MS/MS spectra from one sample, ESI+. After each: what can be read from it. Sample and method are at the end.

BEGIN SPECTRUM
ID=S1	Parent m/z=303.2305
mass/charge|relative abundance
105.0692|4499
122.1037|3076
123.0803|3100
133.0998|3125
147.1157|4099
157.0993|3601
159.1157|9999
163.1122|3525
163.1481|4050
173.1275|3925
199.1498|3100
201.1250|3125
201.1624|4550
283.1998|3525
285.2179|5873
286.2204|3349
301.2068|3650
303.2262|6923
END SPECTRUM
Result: Losses from the precursor: H2O to 285.2179. Tentative formulas, best first: C15H31N2O4+ (score 0.09, explains 71%). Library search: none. It comes off at 148 s.

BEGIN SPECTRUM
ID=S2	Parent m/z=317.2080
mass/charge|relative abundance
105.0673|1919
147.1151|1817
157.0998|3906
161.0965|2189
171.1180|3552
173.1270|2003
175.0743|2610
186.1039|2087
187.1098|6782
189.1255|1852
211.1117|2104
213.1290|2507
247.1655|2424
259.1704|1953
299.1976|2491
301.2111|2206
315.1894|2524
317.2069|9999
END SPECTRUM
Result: Losses from the precursor: H2O to 299.1976. Tentative formulas, best first: C18H30NaO3+ (score 0.27, explains 81%). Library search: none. It comes off at 140 s.

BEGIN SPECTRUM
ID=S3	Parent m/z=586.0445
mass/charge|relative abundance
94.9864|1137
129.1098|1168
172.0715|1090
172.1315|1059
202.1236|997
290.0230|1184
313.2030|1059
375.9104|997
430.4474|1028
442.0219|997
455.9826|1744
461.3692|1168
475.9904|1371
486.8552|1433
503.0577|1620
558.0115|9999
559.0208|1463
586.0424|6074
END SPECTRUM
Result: Tentative composition C26H22BrFN3O5S+. Estimated probability 0.58. It comes off at 489 s.
Candidates for C26H21BrFN3O5S [M+H]+, with the chance of each: CCOC(=O)C1=C(C)N=c2sc(=Cc3cc(Br)c(OCC#N)c(OC)c3)c(=O)n2C1c1ccc(F)cc1: 0.38; not listed: 0.62
Peak formulas, by exact mass: 558.0115 = C24H18BrFN3O5S+ loss of C2H4; 586.0424 = precursor

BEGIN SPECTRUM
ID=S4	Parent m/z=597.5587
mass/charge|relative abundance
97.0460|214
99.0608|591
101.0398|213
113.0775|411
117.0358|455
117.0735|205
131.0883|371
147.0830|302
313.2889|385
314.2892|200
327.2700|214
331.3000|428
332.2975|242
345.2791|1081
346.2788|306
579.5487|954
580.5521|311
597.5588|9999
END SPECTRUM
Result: Losses from the precursor: H2O to 579.5487. Formula: undetermined. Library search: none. It comes off at 407 s.

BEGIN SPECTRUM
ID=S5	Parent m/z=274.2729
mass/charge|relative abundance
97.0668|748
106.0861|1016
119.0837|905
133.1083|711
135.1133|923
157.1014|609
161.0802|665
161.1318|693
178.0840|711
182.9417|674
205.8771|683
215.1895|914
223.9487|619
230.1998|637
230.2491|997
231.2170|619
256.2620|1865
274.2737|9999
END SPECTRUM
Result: Tentative composition C16H36NO2+. It comes off at 189 s.

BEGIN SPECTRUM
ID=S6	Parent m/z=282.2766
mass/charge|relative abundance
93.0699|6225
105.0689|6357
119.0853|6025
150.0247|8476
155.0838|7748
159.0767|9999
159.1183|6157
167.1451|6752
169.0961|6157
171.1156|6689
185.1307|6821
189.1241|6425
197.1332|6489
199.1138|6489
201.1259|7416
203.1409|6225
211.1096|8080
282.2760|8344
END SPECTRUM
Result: Tentative composition C18H36NO+. This scan alone may not settle the call. Some main peaks are unassigned, so the spectrum may be mixed. It comes off at 1135 s.

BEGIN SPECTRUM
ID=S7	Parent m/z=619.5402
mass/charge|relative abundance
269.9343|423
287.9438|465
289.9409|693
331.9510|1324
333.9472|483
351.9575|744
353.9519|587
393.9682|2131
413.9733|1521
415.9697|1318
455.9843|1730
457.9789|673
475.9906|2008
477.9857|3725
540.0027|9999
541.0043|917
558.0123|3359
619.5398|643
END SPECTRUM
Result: Reads as inorganic or metal-containing ion. Estimated probability 0.80. It comes off at 406 s.

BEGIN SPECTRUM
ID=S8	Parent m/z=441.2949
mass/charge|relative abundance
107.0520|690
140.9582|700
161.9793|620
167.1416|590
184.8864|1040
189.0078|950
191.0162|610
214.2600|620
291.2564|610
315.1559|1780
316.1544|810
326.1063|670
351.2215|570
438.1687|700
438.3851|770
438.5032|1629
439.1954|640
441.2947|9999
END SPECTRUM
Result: Tentative composition C26H42NaO4+. This spectrum alone may not be enough to confirm it. It comes off at 667 s.

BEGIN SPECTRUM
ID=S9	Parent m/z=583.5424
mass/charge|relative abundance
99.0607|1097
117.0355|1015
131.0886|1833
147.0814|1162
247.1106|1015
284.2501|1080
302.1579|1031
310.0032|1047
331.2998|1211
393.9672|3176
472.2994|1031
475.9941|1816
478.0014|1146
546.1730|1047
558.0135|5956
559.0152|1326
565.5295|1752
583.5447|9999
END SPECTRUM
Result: Losses from the precursor: H2O to 565.5295. Formula: undetermined. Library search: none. It comes off at 212 s.

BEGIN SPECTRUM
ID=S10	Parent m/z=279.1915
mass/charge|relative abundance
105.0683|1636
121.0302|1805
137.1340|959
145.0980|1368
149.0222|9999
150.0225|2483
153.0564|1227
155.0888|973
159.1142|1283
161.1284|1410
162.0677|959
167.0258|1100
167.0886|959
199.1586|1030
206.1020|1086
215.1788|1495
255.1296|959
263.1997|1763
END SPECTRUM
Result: Low-mass fragments fit 137.1340 C10H17+. Formula: undetermined. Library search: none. It comes off at 140 s.

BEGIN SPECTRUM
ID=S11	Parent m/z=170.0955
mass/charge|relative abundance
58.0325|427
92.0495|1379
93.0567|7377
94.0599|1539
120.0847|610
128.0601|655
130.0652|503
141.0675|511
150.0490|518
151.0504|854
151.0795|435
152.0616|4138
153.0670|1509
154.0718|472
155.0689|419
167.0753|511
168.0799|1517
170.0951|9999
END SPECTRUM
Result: Losses from the precursor: C6H6 to 92.0495. Tentative formulas, best first: C12H12N+ (score 0.87, explains 40%). Under C12H12N+: fragment formulas: 130.0652 C9H8N+, 92.0495 C6H6N+. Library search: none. It comes off at 136 s.

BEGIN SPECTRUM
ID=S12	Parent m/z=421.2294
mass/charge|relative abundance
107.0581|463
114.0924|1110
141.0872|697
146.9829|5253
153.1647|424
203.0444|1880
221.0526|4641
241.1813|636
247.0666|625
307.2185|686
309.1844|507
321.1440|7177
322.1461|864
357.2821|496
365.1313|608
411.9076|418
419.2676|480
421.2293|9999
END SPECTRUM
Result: Tentatively Tri(butoxyethyl)phosphate, CCCCOCCOP(=O)(OCCOCCCC)OCCOCCCC (C18H39O7P, [M+Na]+). Class: Organic phosphoric acids and derivatives. Estimated probability 0.61. It comes off at 149 s.
Candidates for C18H39O7P [M+Na]+, with the chance of each: Tri(butoxyethyl)phosphate, CCCCOCCOP(=O)(OCCOCCCC)OCCOCCCC: 0.67; not listed: 0.33
Peak formulas, by exact mass: 141.0872 = C6H14NaO2+; 153.1647 = C11H21+; 203.0444 = C6H13NaO4P+; 241.1813 = C14H25O3+; 309.1844 = C14H30O5P+; 321.1440 = C12H27NaO6P+; 421.2293 = precursor

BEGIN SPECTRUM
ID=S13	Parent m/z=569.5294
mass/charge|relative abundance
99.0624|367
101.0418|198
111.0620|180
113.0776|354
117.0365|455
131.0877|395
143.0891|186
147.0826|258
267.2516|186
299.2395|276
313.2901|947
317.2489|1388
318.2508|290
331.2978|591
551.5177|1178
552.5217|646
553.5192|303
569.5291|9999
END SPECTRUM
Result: Losses from the precursor: H2O to 551.5177. Tentative formulas, best first: C39H69O2+ (score 0.93, explains 46%). If right, neutral C39H68O2, [M+H]+. Under C39H69O2+: assigned ions: 551.5177 C39H67O+, 331.2978 C23H39O+, 317.2489 C21H33O2+, 313.2901 C23H37+, 299.2395 C21H31O+. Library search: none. It comes off at 186 s.

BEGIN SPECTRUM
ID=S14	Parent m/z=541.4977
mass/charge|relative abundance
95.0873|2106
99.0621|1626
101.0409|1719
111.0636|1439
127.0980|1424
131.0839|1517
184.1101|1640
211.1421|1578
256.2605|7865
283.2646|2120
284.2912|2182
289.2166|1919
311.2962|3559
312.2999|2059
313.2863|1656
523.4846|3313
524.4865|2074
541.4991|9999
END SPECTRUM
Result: Losses from the precursor: H2O to 523.4846. Low-mass fragments fit 95.0873 C7H11+. Formula: undetermined. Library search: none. It comes off at 169 s.

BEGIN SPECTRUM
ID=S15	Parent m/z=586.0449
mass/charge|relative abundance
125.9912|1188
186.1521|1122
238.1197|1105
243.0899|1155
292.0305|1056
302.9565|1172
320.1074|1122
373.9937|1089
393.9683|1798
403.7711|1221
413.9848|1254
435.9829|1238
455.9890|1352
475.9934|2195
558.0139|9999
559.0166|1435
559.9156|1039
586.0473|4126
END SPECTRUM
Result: Losses from the precursor: C2H4 to 558.0139. Tentative formulas, best first: C15H23N3NaO16P2+ (score 0.21, explains 91%). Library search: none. It comes off at 1037 s.

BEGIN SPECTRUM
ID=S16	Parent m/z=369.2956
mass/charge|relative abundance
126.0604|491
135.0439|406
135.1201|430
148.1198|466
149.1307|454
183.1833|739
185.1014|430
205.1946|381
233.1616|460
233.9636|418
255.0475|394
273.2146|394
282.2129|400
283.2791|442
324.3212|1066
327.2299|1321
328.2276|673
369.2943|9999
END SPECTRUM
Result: Formula: undetermined. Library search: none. It comes off at 181 s.

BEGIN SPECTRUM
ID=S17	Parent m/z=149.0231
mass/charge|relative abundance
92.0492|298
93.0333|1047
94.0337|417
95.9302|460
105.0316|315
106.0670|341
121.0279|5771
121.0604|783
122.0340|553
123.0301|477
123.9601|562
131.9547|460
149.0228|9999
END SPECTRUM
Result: Composition C8H5O3+; not identified further. This scan alone may not settle the call. Estimated probability 0.96. It comes off at 152 s.
Peak formulas, by exact mass: 93.0333 = C6H5O+ loss of C2O2; 121.0279 = C7H5O2+ loss of CO; 149.0228 = precursor

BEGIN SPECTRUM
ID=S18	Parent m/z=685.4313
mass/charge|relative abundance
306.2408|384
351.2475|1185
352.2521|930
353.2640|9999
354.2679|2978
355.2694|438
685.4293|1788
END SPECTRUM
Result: Tentative composition C42H63NaO4P+. Another ion of the same compound would help confirm this. It comes off at 414 s.

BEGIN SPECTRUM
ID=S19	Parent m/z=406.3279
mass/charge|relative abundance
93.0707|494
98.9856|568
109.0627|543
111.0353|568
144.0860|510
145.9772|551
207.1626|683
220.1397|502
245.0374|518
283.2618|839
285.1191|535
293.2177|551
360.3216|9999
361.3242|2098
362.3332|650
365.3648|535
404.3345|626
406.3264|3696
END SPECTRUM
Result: Losses from the precursor: CH2O2 to 360.3216. Tentative formulas, best first: C20H44N3O5+ (score 0.09, explains 51%). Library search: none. It comes off at 192 s.

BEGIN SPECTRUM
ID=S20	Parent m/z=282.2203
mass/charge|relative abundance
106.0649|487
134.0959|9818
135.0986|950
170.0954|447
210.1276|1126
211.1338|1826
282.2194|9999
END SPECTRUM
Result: Tentatively N-phenyl-4-(2,4,4-trimethylpentan-2-yl)aniline, CC(C)(C)CC(C)(C)c1ccc(Nc2ccccc2)cc1 (C20H27N, [M+H]+). Class: Benzene and substituted derivatives. Estimated probability 0.55. It comes off at 181 s.
Candidates for C20H27N [M+H]+, with the chance of each: N-phenyl-4-(2,4,4-trimethylpentan-2-yl)aniline, CC(C)(C)CC(C)(C)c1ccc(Nc2ccccc2)cc1: 0.55; DBDPA, CC(C)(C)c1ccc(Nc2ccc(C(C)(C)C)cc2)cc1: 0.10; 4-(2-methylheptan-2-yl)-N-phenylaniline, CCCCCC(C)(C)c1ccc(Nc2ccccc2)cc1: 0.06; not listed: 0.29
Peak formulas, by exact mass: 106.0649 = C7H8N+; 134.0959 = C9H12N+; 170.0954 = C12H12N+; 210.1276 = C15H16N+ loss of C5H12; 282.2194 = precursor

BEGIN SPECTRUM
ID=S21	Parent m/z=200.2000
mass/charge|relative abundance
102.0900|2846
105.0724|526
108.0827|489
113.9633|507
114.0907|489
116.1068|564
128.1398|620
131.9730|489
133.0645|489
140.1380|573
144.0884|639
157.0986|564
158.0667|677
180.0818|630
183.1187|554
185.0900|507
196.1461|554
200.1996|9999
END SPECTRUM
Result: Tentative composition C12H26NO+. It comes off at 140 s.

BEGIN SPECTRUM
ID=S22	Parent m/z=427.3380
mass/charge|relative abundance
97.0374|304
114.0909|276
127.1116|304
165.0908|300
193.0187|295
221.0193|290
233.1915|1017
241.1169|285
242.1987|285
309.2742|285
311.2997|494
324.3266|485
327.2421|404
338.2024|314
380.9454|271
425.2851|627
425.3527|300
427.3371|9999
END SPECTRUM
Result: Formula: undetermined. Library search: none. It comes off at 194 s.

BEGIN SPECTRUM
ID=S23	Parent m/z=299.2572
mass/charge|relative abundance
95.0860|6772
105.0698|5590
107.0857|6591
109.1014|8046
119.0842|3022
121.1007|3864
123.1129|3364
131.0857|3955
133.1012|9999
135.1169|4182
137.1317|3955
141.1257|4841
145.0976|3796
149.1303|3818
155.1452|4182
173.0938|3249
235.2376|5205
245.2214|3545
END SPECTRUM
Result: Tentative composition C18H35O3+. Another ion of the same compound would help confirm this. Estimated probability 0.61. It comes off at 157 s.
Peak formulas, by exact mass: 95.0860 = C7H11+; 105.0698 = C8H9+; 107.0857 = C8H11+; 109.1014 = C8H13+; 119.0842 = C9H11+; 121.1007 = C9H13+; 131.0857 = C10H11+; 133.1012 = C10H13+; 135.1169 = C10H15+; 137.1317 = C10H17+; 141.1257 = C9H17O+

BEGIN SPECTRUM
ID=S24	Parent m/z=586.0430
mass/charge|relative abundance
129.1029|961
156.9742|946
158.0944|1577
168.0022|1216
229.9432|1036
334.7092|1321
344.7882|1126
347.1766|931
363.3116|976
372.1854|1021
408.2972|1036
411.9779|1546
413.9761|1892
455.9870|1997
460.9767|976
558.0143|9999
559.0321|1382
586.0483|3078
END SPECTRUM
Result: Losses from the precursor: HCN to 559.0321, C2H4 to 558.0143. Formula: undetermined. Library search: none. It comes off at 973 s.

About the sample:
Mass spectrometer: maXis
Run type: blank
Project: Cave Bacteria Metabolic Profiling
Tags: Cave Bacteria
